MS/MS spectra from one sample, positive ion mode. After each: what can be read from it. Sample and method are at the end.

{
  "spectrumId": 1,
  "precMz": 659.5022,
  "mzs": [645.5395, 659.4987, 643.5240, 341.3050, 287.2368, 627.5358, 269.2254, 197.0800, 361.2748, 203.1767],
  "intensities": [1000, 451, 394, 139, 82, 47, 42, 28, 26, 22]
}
Tentative composition C39H72KO5+. Another ion of the same compound would help confirm this. Some main peaks are unassigned, so the spectrum may be mixed. RT = 484 s

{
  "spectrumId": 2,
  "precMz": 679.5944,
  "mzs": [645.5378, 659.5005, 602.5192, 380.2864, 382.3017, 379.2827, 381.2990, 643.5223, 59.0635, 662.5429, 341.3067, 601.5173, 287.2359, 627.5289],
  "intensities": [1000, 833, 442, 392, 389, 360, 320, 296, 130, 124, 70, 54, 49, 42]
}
Tentative composition C41H79N2O5+. Another ion of the same compound would help confirm this. RT = 484 s

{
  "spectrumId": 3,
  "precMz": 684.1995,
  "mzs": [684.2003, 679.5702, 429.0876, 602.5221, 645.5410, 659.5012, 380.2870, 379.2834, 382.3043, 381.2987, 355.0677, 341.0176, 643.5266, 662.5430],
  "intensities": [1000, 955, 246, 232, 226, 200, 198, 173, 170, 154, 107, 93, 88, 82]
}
Likely siloxane background ion. This scan alone may not settle the call. RT = 484 s

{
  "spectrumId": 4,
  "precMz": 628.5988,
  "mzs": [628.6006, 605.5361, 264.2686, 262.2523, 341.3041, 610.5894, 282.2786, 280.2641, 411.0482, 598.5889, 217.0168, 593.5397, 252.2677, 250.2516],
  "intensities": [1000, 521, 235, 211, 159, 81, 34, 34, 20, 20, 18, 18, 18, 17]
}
Composition C42H78NO2+; not identified further. RT = 486 s

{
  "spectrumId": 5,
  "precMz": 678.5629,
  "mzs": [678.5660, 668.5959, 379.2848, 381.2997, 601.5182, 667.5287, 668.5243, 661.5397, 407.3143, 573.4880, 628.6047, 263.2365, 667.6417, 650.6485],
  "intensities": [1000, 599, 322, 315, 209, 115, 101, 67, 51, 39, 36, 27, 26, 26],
  "ion": ["C41H76NO6+ precursor", "", "C23H39O4+", "C23H41O4+", "C39H69O4+ (loss of C2H7NO2)", "", "", "C41H73O6+ (loss of NH3)", "C25H43O4+", "C37H65O4+", "", "C18H31O+", "", ""]
}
Composition C41H76NO6+; not identified further. RT = 487 s

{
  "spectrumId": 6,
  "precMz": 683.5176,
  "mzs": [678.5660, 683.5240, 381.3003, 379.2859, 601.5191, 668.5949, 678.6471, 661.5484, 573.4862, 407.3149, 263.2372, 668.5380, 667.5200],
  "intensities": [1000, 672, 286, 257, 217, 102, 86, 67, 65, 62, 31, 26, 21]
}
Composition C41H72NaO6+; not identified further. Another ion of the same compound would help confirm this. RT = 487 s

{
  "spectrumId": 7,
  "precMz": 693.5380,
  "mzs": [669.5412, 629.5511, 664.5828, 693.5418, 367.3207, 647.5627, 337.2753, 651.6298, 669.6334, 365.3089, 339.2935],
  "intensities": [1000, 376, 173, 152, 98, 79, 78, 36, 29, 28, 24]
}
Tentative composition C43H74NaO5+. Another ion of the same compound would help confirm this. RT = 489 s

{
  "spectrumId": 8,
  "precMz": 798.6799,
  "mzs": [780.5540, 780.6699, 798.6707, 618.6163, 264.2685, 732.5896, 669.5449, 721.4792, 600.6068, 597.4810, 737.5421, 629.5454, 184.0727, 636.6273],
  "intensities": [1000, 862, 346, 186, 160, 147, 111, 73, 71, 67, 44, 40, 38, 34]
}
Composition C47H92NO8+; not identified further. This scan alone may not settle the call. RT = 489 s

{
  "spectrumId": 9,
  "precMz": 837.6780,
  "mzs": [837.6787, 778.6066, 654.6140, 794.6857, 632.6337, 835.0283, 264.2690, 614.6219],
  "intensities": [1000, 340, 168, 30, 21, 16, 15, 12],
  "ion": ["C47H95N2NaO6P+ precursor", "C44H86NNaO6P+ (loss of C3H9N)", "", "", "", "", "C18H34N+", ""]
}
C47H95N2NaO6P+; most likely C47H95N2O6P as [M+Na]+. No structure assigned. RT = 497 s

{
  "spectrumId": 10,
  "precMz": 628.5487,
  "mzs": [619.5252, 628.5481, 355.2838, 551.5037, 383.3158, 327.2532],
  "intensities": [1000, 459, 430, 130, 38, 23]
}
Tentative composition C37H74NO6+. RT = 498 s

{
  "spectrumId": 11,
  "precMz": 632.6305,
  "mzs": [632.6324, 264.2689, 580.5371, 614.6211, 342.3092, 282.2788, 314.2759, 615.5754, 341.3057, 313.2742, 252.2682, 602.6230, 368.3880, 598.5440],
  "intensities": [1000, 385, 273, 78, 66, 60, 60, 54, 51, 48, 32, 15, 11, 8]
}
Tentative composition C42H82NO2+. RT = 502 s

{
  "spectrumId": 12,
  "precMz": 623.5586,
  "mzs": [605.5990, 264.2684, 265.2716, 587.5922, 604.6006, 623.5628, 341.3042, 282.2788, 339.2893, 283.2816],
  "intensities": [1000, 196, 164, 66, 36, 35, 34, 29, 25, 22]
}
Tentative composition C39H75O5+. Some main peaks are unassigned, so the spectrum may be mixed. RT = 506 s

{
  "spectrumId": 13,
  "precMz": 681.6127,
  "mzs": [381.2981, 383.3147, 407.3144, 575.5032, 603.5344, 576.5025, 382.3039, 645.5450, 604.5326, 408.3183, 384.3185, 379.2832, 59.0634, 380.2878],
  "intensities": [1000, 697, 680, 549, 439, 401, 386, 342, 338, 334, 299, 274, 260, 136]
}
Tentative composition C41H81N2O5+. Another ion of the same compound would help confirm this. RT = 507 s

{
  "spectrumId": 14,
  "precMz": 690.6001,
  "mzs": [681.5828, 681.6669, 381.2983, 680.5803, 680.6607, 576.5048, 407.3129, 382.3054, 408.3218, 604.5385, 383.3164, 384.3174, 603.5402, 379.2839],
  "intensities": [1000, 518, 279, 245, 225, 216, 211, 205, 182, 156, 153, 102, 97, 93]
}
Composition C41H81NNaO5+; not identified further. Another ion of the same compound would help confirm this. Some main peaks are unassigned, so the spectrum may be mixed. RT = 507 s

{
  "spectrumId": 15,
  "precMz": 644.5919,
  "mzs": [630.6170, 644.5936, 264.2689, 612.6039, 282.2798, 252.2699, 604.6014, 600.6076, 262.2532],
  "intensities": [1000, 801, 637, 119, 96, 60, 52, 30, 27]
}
Tentative composition C40H79NNaO3+. This scan alone may not settle the call. RT = 508 s

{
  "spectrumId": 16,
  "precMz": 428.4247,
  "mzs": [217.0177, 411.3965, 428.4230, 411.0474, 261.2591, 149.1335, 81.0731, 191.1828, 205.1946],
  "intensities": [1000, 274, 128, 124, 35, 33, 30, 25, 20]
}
Composition C30H54N+; not identified further. This scan alone may not settle the call. Some main peaks are unassigned, so the spectrum may be mixed. RT = 510 s

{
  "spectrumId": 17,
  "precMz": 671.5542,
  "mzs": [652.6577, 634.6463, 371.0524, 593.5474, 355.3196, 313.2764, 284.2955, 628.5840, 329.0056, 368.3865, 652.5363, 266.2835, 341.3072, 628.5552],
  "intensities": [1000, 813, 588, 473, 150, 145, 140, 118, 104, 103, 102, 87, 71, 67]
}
Tentative composition C41H76NaO5+. Another ion of the same compound would help confirm this. RT = 511 s

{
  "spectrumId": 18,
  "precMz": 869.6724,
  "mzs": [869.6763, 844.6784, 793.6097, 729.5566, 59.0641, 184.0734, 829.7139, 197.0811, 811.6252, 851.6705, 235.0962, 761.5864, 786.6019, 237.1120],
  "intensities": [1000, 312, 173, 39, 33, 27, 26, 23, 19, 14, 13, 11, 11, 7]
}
Tentative composition C49H94N2O8P+. Another ion of the same compound would help confirm this. RT = 512 s

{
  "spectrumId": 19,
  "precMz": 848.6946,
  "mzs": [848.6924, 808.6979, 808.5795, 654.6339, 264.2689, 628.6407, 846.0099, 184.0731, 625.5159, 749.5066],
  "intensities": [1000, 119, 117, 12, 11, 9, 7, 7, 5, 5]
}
Tentative composition C49H95NNaO8+. Another ion of the same compound would help confirm this. RT = 514 s

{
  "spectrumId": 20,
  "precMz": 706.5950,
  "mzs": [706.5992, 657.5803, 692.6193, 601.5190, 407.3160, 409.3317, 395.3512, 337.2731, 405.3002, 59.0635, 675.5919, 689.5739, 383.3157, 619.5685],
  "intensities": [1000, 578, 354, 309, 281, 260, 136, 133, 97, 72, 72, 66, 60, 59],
  "ion": ["C43H80NO6+ precursor", "", "", "C39H69O4+", "C25H43O4+", "C25H45O4+", "C25H47O3+", "C21H37O3+", "C25H41O4+", "", "", "C43H77O6+ (loss of NH3)", "C23H43O4+", "C40H75O4+ (loss of C3H5NO2)"]
}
Tentative composition C43H80NO6+. RT = 516 s

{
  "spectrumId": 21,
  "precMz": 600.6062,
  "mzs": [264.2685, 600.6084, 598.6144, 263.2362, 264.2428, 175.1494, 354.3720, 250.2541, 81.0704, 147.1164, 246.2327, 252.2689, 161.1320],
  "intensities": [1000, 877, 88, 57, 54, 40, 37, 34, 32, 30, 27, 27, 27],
  "ion": ["C18H34N+", "C41H78NO+ precursor", "", "C18H31O+", "", "C13H19+", "", "", "", "", "", "", ""]
}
A weak lead: Cer 41:1;O2, C41H81NO3, [M+H-2H2O]+. Another ion of the same compound would help confirm this. RT = 520 s

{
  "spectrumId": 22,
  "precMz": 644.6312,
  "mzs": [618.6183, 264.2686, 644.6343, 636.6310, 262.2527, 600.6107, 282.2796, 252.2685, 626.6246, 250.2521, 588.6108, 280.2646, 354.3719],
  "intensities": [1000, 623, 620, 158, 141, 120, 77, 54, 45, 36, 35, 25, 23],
  "ion": ["C41H80NO2+ (loss of C2H2)", "C18H34N+", "C43H82NO2+ precursor", "", "C18H32N+", "C41H78NO+ (loss of C2H4O)", "C18H36NO+", "C17H34N+", "C43H80NO+ (loss of H2O)", "", "", "", ""]
}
Tentative composition C43H82NO2+. RT = 521 s

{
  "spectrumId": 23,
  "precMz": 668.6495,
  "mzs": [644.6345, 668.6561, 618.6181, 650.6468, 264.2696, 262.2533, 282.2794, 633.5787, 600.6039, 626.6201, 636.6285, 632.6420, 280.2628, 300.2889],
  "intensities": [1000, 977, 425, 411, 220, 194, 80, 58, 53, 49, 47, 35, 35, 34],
  "ion": ["", "C42H86NO4+ precursor", "C41H80NO2+ (loss of CH6O2)", "C42H84NO3+ (loss of H2O)", "C18H34N+", "C18H32N+", "C18H36NO+", "", "", "", "C41H82NO3+ (loss of CH4O)", "", "", ""]
}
Tentative composition C42H86NO4+. RT = 521 s

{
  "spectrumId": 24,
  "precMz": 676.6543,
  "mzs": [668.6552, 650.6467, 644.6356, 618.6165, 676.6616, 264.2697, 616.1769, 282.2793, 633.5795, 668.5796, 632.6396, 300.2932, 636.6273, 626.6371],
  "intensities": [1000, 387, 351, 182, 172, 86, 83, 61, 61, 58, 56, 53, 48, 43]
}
Likely inorganic or metal-containing ion. RT = 522 s

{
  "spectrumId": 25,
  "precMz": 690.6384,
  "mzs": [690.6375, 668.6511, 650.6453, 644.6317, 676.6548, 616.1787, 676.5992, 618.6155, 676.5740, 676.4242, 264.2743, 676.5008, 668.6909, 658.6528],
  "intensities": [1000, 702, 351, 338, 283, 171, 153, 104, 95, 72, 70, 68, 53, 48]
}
Tentative composition C42H85NNaO4+. Another ion of the same compound would help confirm this. RT = 522 s

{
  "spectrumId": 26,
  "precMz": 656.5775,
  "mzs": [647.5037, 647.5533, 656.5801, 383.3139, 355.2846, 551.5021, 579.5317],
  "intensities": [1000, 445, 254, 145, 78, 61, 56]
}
Composition C39H78NO6+; not identified further. Some main peaks are unassigned, so the spectrum may be mixed. RT = 529 s

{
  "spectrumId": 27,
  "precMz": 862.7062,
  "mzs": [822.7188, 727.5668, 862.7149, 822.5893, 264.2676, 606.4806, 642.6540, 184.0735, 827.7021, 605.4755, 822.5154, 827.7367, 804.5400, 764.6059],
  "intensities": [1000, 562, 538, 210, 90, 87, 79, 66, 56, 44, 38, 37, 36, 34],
  "ion": ["", "", "C50H97NNaO8+ precursor", "", "", "", "", "", "", "C35H66NaO6+", "", "", "", ""]
}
Probably HexCer 44:1;O2, C50H97NO8, as [M+Na]+. Another ion of the same compound would help confirm this. RT = 530 s

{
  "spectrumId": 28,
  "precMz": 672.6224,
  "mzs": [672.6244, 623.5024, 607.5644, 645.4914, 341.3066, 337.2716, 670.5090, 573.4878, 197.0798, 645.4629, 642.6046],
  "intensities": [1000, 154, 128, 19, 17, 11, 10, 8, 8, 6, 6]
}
Tentative composition C42H83NNaO3+. This scan alone may not settle the call. RT = 532 s

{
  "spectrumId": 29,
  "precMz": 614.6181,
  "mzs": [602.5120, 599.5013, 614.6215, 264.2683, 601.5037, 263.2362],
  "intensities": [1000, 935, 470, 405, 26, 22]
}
Likely inorganic or metal-containing ion. RT = 533 s

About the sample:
Sample origin: Rattus norvegicus
Preparation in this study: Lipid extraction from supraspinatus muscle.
Health: rotator cuff tear
Time: 0 days after surgery
Setting: right shoulder
Material: supraspinatus muscle
Title: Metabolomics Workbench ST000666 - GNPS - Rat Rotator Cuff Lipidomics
